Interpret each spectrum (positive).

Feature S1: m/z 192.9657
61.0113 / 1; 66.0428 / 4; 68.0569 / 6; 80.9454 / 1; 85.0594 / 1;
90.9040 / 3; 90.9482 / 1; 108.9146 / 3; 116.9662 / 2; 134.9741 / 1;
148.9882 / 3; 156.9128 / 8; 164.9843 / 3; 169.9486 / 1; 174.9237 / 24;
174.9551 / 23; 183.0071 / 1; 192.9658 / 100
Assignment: Reads as inorganic or metal-containing ion. Retention 70 s.

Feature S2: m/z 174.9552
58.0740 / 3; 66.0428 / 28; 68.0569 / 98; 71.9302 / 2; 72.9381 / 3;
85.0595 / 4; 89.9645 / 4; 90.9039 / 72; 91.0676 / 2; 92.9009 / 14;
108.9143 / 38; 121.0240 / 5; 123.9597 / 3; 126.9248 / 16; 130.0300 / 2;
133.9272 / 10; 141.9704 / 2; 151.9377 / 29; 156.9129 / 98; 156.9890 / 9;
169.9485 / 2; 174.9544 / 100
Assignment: Reads as inorganic or metal-containing ion. This scan alone may not settle the call. Retention 72 s.

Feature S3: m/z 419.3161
57.0707 / 43 C4H9+; 66.0429 / 4; 71.0863 / 100 C5H11+; 74.0971 / 79; 75.1005 / 8;
85.0595 / 3; 85.1018 / 49 C6H13+; 139.9966 / 3; 149.0236 / 82 C8H5O3+; 158.0080 / 3;
172.1142 / 2; 184.9841 / 4; 192.9648 / 5; 199.0000 / 16; 200.0017 / 6;
201.9963 / 4; 202.9944 / 4; 207.0396 / 2; 217.0105 / 10; 218.0104 / 4
Assignment: Ion formula probably C26H43O4+. The call may need more than this one scan. Retention 72 s.

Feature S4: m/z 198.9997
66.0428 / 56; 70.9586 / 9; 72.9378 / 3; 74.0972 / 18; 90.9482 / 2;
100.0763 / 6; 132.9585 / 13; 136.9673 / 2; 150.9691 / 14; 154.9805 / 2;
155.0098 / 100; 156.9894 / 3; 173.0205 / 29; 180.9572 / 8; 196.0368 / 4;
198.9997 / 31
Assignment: Losses from the precursor: CO2 to 155.0098. No formula scored well. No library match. Retention 73 s.

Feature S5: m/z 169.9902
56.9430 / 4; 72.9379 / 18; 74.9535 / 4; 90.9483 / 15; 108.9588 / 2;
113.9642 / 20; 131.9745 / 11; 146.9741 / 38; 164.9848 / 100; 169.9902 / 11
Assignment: Reads as inorganic or metal-containing ion. Retention 73 s.

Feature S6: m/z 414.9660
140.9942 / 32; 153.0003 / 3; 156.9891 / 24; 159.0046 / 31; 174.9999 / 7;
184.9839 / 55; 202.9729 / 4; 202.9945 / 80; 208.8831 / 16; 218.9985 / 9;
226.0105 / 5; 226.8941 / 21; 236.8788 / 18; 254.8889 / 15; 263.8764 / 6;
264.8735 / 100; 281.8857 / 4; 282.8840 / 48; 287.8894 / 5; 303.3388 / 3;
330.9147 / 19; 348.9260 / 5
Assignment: Reads as inorganic or metal-containing ion. Retention 73 s.

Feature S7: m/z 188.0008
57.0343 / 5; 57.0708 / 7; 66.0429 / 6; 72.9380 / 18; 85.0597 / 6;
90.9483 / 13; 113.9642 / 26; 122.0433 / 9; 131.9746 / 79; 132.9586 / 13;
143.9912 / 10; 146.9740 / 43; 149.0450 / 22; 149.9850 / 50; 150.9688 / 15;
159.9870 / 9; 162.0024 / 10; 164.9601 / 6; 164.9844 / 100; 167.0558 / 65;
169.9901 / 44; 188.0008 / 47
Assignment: Reads as siloxane background ion. Retention 74 s.

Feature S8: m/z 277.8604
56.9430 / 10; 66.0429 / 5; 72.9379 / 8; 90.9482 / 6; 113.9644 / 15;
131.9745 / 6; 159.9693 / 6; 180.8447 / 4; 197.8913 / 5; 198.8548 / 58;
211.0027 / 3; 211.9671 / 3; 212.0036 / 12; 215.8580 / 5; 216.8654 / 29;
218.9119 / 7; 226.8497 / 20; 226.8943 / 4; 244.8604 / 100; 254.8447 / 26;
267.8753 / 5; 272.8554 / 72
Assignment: Reads as inorganic or metal-containing ion. Retention 75 s.

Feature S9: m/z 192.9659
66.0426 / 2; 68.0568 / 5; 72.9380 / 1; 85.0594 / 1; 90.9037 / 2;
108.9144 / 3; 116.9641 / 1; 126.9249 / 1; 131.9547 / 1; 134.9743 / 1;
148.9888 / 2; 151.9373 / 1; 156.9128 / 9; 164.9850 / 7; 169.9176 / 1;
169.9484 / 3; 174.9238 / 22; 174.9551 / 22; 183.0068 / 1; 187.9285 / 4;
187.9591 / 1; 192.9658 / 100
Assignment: Reads as inorganic or metal-containing ion. Retention 76 s.

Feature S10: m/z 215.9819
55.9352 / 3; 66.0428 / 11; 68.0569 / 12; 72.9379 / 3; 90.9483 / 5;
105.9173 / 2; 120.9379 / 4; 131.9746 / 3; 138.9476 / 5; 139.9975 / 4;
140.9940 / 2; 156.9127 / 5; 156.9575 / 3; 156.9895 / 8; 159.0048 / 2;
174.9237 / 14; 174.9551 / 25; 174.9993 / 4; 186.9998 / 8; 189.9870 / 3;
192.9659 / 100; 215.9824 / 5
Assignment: Reads as inorganic or metal-containing ion. Retention 76 s.

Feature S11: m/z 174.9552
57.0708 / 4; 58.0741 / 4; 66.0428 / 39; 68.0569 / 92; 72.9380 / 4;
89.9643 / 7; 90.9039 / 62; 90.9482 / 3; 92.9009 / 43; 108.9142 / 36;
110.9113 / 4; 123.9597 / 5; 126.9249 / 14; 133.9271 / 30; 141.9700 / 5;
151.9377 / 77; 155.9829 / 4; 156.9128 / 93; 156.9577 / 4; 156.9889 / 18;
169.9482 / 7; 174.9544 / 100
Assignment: Reads as inorganic or metal-containing ion. This scan alone may not settle the call. Retention 77 s.

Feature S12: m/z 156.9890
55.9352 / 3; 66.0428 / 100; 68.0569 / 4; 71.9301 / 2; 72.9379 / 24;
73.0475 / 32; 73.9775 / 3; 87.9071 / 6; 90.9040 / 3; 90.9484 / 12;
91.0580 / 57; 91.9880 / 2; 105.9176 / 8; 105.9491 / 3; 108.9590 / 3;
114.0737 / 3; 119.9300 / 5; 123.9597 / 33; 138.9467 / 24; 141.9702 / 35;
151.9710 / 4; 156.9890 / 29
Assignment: Reads as inorganic or metal-containing ion. Retention 77 s.

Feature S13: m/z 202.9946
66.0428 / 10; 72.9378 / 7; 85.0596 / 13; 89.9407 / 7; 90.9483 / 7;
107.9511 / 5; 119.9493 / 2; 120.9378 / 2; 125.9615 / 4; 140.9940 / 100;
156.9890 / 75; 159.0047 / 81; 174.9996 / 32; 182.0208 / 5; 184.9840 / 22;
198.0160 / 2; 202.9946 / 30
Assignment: Losses from the precursor: H2O to 184.9840, CO to 174.9996, CO2 to 159.0047, CH2O2 to 156.9890. No formula scored well. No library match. Retention 77 s.

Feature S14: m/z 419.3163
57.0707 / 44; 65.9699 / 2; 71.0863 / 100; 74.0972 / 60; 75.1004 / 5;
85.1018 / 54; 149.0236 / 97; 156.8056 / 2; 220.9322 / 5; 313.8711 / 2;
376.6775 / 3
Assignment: Small ions: 149.0236 C8H5O3+, 85.1018 C6H13+, 74.0972 C4H12N+, 71.0863 C5H11+. No formula scored well. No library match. Retention 78 s.

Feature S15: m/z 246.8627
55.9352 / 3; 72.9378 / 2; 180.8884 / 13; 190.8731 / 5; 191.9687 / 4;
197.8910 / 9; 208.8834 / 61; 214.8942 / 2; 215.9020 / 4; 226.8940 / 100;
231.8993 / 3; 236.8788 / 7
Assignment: Reads as inorganic or metal-containing ion. Retention 78 s.

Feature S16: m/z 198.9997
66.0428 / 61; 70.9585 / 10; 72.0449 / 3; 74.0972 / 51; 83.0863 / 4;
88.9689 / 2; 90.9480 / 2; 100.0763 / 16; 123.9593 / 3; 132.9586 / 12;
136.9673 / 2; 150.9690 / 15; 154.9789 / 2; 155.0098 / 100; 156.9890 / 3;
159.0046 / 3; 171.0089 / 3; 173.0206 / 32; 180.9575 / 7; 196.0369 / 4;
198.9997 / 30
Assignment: Losses from the precursor: CO2 to 155.0098. No formula scored well. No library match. Retention 78 s.

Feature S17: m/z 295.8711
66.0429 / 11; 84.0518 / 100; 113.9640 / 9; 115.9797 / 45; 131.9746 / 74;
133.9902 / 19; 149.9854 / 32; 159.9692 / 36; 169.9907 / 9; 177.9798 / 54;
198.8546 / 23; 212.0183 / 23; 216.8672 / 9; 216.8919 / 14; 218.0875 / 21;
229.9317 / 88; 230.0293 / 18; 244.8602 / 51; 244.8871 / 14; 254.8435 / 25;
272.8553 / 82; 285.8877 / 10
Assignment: Reads as inorganic or metal-containing ion. Retention 78 s.

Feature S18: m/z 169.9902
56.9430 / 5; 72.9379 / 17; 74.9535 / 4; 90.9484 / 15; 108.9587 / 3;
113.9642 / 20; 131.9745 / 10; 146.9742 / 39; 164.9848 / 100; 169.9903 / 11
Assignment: Reads as inorganic or metal-containing ion. Retention 79 s.

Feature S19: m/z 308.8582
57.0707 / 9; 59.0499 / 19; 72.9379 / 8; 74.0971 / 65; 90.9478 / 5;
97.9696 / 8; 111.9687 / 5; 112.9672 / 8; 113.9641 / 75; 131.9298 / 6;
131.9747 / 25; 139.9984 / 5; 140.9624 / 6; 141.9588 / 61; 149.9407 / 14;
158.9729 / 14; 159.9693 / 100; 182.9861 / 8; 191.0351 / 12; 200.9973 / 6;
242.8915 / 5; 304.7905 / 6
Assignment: Reads as inorganic or metal-containing ion. Retention 80 s.

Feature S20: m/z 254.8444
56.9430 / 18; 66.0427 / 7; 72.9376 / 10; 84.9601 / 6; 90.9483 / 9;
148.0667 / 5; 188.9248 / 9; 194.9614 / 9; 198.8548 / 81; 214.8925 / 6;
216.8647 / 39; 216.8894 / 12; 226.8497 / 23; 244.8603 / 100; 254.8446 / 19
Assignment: Reads as inorganic or metal-containing ion. Retention 80 s.

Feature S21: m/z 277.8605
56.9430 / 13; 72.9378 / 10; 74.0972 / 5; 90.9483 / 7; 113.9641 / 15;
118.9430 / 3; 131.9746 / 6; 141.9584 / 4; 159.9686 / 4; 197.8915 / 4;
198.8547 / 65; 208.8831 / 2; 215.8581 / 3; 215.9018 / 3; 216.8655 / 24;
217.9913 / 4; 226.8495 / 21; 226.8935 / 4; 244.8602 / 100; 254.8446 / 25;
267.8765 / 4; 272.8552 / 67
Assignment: Reads as inorganic or metal-containing ion. Retention 81 s.

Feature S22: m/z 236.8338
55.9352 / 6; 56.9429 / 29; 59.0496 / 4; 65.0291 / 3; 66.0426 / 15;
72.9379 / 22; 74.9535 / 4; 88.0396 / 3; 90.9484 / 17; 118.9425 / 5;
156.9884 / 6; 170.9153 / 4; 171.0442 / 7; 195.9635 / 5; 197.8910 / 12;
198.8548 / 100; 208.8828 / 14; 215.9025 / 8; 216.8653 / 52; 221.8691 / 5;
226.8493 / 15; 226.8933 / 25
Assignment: Reads as inorganic or metal-containing ion. Retention 81 s.

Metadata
Acquired on: Q Exactive HF
Study design: Method validation of native metabolomics, where chymotrypsin is infused post-column to detect protein-small molecule binding. Runs include a cyanobacterial crude extract, blanks, QC and standards or purified compounds tested for binding.
Run details: run type: standard
Project: Native Metabolomics - Chymotrypsin Binding Validation Experiments
Tags: Native Metabolomics, Protease Binder, Protein-Metabolite Interaction
